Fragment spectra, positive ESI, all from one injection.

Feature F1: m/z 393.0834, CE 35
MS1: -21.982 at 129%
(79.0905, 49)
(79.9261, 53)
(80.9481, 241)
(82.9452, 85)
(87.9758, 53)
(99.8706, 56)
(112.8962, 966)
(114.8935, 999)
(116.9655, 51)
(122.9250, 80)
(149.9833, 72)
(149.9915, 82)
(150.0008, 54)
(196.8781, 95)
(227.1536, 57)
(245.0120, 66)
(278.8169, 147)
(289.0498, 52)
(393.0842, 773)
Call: Likely inorganic or metal-containing ion. Confidence 0.65. Eluted at 0.6 min.

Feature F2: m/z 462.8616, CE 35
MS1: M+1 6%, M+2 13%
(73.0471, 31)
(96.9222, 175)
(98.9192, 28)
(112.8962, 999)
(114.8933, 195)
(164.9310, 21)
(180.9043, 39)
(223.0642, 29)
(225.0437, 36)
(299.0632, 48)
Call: Likely inorganic or metal-containing ion. Confidence 0.80. Eluted at 0.7 min.

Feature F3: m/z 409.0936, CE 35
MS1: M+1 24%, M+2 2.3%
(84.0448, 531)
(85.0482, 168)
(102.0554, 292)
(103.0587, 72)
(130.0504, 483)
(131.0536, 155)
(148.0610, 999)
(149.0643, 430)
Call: Low-mass fragments fit 148.0610 C5H10NO4+, 130.0504 C5H8NO3+, 102.0554 C4H8NO2+, 84.0448 C4H6NO+. Often a marker: 84.0448 (glutamate or glutamine fragment); isomers are possible. Eluted at 0.7 min.

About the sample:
Organism: Vibrio cholerae
Acquired on: Thermo Fusion Orbitrap
Strain: N16961 background
Method: rp pos
Material: bacterial cells
This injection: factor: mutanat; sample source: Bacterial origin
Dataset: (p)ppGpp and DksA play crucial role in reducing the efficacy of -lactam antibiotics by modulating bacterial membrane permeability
